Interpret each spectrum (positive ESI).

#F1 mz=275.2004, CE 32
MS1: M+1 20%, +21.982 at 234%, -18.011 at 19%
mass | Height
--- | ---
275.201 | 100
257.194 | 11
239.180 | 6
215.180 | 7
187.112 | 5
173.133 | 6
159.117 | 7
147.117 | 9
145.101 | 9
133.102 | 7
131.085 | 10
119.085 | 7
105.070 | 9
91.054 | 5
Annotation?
The ion is C18H27O2+. (p = 1.00). Eluted at 10.9 min.
Peaks: 275.201 C18H27O2+ precursor; 239.180 C18H23+ (loss of 2 H2O); 215.180 C16H23+ (loss of C2H4O2); 187.112 C13H15O+ (loss of C5H12O); 173.133 C13H17+; 159.117 C12H15+; 147.117 C11H15+; 145.101 C11H13+; 133.102 C10H13+; 131.085 C10H11+; 119.085 C9H11+; 105.070 C8H9+; 91.054 C7H7+

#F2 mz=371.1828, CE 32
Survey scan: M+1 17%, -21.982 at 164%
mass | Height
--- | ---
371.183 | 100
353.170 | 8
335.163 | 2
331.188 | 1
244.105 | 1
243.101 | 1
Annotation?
The ion is C20H28NaO5+. Eluted at 10.9 min.

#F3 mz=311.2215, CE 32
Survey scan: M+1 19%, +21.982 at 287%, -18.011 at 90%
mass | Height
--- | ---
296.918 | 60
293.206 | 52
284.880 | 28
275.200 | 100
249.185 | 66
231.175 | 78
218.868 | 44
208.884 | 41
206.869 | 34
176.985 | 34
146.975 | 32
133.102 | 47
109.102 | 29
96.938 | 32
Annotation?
Best ion formula, uncertain: C18H31O4+. Eluted at 11.0 min.

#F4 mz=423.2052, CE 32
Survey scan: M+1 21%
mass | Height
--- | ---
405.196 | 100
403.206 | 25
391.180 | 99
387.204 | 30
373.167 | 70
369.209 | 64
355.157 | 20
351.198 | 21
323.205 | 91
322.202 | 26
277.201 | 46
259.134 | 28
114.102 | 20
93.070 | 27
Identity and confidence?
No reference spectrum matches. Ranked ion formulas (unconfirmed): C20H31N4O4S+ (score 0.08, explains 84%). Neutral losses: CH4O to 391.180. Fragments with one fitting formula: 114.102 C5H12N3+, 93.070 C7H9+. Eluted at 11.0 min.

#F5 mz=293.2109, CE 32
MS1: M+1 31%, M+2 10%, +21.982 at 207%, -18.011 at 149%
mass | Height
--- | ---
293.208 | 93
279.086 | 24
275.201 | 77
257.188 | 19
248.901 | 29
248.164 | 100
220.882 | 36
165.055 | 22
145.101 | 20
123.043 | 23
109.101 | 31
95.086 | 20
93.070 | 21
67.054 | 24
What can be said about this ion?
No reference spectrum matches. Formula: undetermined. Neutral losses: H2O to 275.201. Fragments with one fitting formula: 145.101 C11H13+, 109.101 C8H13+, 95.086 C7H11+, 93.070 C7H9+, 67.054 C5H7+. Eluted at 11.0 min.

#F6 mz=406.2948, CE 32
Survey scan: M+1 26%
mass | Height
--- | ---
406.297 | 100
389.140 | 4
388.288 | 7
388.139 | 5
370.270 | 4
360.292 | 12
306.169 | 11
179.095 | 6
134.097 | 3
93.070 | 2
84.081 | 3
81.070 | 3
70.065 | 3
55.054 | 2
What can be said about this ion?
The ion is C24H40NO4+. (p = 0.96). Eluted at 11.0 min.
Peaks: 406.297 C24H40NO4+ precursor; 306.169 C17H24NO4+; 179.095 C10H13NO2+•; 134.097 C9H12N+; 93.070 C7H9+; 84.081 C5H10N+; 81.070 C6H9+; 70.065 C4H8N+; 55.054 C4H7+
Ranked candidates for C24H39NO4 [M+H]+: CC(C)CC(O)C=CC1C(O)CC2C1CC1CCCC(C(=O)O)(C3CCCC3)N12: 0.06; CCCCCC(O)C=CC1C(O)CC2C1CC1CCCC(C(=O)O)(C3CCC3)N12: 0.05; CCCCC(O)C=CC1C(O)CC2C1CC1CCCC(C(=O)O)(C3CCCC3)N12: 0.04; CCC(C)C(O)C=CC1C(O)CC2C1CC1CCCC(C(=O)O)(C3CCCC3)N12: 0.03; something else: 0.82

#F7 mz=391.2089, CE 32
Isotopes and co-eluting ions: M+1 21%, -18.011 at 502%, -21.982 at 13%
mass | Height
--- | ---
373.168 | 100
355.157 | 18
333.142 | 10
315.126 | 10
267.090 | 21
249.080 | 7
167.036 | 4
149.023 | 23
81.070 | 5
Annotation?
Best ion formula, uncertain: C20H32NaO6+. A better scan would help confirm this. Eluted at 11.0 min.

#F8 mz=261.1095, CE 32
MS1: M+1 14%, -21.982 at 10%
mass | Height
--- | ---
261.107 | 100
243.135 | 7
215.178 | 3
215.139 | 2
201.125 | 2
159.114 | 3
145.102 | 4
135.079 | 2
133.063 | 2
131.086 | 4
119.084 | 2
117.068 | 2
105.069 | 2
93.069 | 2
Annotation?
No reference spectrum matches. Formula: undetermined. Fragments with one fitting formula: 145.102 C11H13+, 131.086 C10H11+. Eluted at 11.0 min.

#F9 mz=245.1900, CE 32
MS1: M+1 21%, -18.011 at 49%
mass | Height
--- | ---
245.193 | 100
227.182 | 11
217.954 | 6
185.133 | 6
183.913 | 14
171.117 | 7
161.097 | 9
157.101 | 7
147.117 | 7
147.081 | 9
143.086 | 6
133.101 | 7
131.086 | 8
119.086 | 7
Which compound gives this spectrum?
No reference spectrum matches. Formula: undetermined. Fragments with one fitting formula: 171.117 C13H15+, 147.117 C11H15+, 143.086 C11H11+, 133.101 C10H13+, 131.086 C10H11+, 119.086 C9H11+. Eluted at 11.0 min.

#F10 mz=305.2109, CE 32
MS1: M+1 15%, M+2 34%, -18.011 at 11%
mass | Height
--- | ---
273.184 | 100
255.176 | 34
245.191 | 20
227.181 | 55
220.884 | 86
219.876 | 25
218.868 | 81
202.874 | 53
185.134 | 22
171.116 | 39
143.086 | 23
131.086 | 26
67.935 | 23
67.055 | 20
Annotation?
The ion is C19H29O3+. Eluted at 11.0 min.

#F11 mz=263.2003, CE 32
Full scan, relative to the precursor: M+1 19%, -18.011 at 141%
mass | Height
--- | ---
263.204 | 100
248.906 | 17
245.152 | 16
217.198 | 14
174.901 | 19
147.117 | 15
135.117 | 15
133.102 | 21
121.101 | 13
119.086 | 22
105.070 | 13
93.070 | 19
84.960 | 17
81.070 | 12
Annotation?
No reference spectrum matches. Formula: undetermined. Fragments with one fitting formula: 147.117 C11H15+, 135.117 C10H15+, 133.102 C10H13+, 121.101 C9H13+, 119.086 C9H11+, 105.070 C8H9+, 93.070 C7H9+, 81.070 C6H9+. Eluted at 11.0 min.

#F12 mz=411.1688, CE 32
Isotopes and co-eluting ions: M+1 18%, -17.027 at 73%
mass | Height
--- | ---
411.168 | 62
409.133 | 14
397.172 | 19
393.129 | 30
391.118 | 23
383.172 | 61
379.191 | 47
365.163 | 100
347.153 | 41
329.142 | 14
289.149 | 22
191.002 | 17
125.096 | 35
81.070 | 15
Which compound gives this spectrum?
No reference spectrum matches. Formula: undetermined. Neutral losses: CH2O2 to 365.163, CH2O2 + H2O to 347.153. Fragments with one fitting formula: 125.096 C8H13O+, 81.070 C6H9+. Eluted at 11.0 min.

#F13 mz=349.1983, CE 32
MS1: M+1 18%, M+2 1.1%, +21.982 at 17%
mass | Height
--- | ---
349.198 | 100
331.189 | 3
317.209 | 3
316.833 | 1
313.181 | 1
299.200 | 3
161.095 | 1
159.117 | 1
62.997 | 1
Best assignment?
C18H30NaO5+; most likely C18H30O5 as [M+Na]+. No structure assigned. Eluted at 11.0 min.

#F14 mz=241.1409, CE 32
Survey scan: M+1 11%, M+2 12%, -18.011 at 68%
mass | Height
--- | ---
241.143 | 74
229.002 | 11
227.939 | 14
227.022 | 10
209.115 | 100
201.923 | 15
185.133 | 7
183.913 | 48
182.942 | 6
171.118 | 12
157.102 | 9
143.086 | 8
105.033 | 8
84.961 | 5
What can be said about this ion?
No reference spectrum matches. Formula: undetermined. Neutral losses: CH4O to 209.115. Eluted at 11.0 min.

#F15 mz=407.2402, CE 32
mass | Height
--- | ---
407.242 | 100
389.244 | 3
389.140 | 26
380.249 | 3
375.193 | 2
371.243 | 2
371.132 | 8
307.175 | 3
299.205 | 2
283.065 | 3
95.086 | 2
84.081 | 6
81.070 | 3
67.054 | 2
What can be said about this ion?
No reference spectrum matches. Formula: undetermined. Fragments with one fitting formula: 95.086 C7H11+, 84.081 C5H10N+, 81.070 C6H9+, 67.054 C5H7+. Often a marker: 84.081 (lysine or pipecolate immonium); isomers are possible. The spectrum may be mixed. Eluted at 11.0 min.

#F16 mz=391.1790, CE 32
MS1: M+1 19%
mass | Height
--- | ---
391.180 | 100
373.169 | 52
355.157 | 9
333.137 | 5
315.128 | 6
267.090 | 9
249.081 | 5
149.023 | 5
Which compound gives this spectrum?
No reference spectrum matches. Ranked ion formulas (unconfirmed): C19H24FN4O4+ (score 0.27, explains 88%). Neutral losses: H2O to 373.169, 2 H2O to 355.157. Eluted at 11.0 min.

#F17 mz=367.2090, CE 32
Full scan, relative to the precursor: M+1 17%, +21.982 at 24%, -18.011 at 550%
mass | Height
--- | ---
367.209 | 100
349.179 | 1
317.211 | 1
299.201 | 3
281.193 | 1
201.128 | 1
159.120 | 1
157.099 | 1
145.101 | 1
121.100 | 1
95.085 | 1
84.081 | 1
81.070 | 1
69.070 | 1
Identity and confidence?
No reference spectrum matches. Formula: undetermined. Fragments with one fitting formula: 84.081 C5H10N+, 81.070 C6H9+, 69.070 C5H9+. Often a marker: 84.081 (lysine or pipecolate immonium); isomers are possible. Eluted at 11.0 min.

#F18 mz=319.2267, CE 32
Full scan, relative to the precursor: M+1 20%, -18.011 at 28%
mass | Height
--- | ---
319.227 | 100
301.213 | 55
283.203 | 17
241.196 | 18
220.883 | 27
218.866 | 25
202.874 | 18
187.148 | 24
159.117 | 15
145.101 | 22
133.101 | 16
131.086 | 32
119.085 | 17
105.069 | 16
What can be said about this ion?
The ion is C20H31O3+. Eluted at 11.0 min.

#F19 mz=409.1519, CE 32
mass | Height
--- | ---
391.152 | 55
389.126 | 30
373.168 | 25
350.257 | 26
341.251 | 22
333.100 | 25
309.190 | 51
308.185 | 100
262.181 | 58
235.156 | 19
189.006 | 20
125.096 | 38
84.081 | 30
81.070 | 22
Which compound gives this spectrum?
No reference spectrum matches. Formula: undetermined. Fragments with one fitting formula: 125.096 C8H13O+, 84.081 C5H10N+, 81.070 C6H9+. Often a marker: 84.081 (lysine or pipecolate immonium); isomers are possible. The spectrum may be mixed. Eluted at 11.0 min.

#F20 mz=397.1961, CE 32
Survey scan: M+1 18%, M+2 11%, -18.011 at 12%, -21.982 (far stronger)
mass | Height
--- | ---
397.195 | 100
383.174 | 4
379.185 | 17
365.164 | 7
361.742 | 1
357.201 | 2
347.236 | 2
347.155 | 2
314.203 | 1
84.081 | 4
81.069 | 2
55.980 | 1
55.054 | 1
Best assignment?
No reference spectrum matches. Formula: undetermined. Neutral losses: H2O to 379.185. Fragments with one fitting formula: 84.081 C5H10N+, 55.054 C4H7+. Often a marker: 84.081 (lysine or pipecolate immonium); isomers are possible. Eluted at 11.0 min.

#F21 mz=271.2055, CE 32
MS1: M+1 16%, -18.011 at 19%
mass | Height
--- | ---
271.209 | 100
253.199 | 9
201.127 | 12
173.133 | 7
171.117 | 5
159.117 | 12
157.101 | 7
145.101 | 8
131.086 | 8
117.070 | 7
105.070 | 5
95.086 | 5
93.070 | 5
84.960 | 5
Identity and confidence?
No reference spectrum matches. Formula: undetermined. Fragments with one fitting formula: 173.133 C13H17+, 171.117 C13H15+, 159.117 C12H15+, 157.101 C12H13+, 145.101 C11H13+, 117.070 C9H9+, 105.070 C8H9+, 95.086 C7H11+, 93.070 C7H9+. Eluted at 11.0 min.

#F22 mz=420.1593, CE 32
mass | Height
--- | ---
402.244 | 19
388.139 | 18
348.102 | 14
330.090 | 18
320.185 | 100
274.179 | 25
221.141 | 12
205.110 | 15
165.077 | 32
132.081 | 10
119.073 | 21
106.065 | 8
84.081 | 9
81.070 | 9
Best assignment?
Reads as iron adduct ion (FeC18H35NO4Cl+). A better scan would help confirm this. (p = 0.78) The spectrum may be mixed. Eluted at 11.0 min.

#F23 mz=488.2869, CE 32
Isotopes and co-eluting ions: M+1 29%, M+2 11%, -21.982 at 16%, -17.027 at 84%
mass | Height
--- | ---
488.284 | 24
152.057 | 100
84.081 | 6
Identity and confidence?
C25H38N5O5+; most likely C25H37N5O5 as [M+H]+. No structure assigned. A better scan would help confirm this. (p = 0.73). Eluted at 11.0 min.
Peaks: 488.284 C25H38N5O5+ precursor; 152.057 C5H6N5O+; 84.081 C5H10N+
Ranked candidates for C25H37N5O5 [M+H]+: CCCCCC(O)C=CC1C(O)CC(=O)C1CCCCCCC(=O)Nc1nc2[nH]cnc2c(=O)[nH]1 (in silico): 0.15; something else: 0.85

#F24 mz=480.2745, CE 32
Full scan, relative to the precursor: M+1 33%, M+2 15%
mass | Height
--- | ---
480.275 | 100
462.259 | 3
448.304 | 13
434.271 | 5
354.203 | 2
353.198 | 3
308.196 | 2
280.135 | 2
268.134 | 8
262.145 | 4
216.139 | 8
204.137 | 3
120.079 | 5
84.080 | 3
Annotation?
C29H38NO5+; most likely C29H37NO5 as [M+H]+. No structure assigned. (p = 0.75). Eluted at 11.0 min.
Peaks: 480.275 C29H38NO5+ precursor; 434.271 C28H36NO3+ (loss of CH2O2); 353.198 C22H27NO3+•; 268.134 C17H18NO2+; 216.139 C14H18NO+; 84.080 C5H10N+

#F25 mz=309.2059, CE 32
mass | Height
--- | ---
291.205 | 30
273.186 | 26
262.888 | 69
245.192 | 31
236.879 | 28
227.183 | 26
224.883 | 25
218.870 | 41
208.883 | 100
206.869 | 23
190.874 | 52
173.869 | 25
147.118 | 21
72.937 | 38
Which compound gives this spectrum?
Best ion formula, uncertain: C18H29O4+. Much of the strong signal is not assigned to this ion. The spectrum may be mixed. Eluted at 11.0 min.

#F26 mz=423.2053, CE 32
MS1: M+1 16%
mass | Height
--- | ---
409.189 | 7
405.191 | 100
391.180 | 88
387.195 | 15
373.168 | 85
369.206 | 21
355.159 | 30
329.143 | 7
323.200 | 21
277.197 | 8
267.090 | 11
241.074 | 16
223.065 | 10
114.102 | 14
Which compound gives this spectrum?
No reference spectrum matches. Formula: undetermined. Neutral losses: CH4O to 391.180. Fragments with one fitting formula: 114.102 C5H12N3+. Eluted at 11.0 min.

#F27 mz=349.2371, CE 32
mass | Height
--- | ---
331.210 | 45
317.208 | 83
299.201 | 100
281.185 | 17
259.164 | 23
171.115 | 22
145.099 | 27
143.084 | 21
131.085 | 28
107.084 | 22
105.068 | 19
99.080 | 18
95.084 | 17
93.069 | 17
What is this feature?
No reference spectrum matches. Formula: undetermined. The spectrum may be mixed. Eluted at 11.0 min.

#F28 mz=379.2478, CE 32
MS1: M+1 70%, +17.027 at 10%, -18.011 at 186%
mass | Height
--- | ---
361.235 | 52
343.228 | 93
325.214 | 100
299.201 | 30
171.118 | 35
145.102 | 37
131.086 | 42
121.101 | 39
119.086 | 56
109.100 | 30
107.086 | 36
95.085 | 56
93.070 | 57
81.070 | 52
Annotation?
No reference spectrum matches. Formula: undetermined. Neutral losses: 2 H2O to 343.228. Fragments with one fitting formula: 131.086 C10H11+, 121.101 C9H13+, 119.086 C9H11+, 107.086 C8H11+, 95.085 C7H11+, 93.070 C7H9+, 81.070 C6H9+. Eluted at 11.0 min.

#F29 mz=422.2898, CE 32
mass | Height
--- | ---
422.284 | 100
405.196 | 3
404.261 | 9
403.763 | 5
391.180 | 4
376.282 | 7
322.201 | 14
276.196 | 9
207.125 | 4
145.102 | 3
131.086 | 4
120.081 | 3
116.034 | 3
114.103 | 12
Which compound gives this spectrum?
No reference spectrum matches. Formula: undetermined. Fragments with one fitting formula: 145.102 C11H13+, 131.086 C10H11+, 120.081 C8H10N+, 116.034 C4H6NO3+, 114.103 C5H12N3+. Often a marker: 120.081 (phenylalanine immonium); isomers are possible. The spectrum may be mixed. Eluted at 11.0 min.

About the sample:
Sample origin: Homo sapiens
Acquired on: Thermo Q Exactive HF-X Orbitrap
Study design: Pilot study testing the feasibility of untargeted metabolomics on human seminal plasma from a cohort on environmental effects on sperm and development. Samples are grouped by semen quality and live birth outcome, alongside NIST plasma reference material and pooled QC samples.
This injection: birth outcome: Live birth; material: seminal plasma; clinical group: normal semen quality; chromatography: Reversed phase; Acquity UPLC HSS T3 C18 (100 x 2.1mm, 1.8um)
Data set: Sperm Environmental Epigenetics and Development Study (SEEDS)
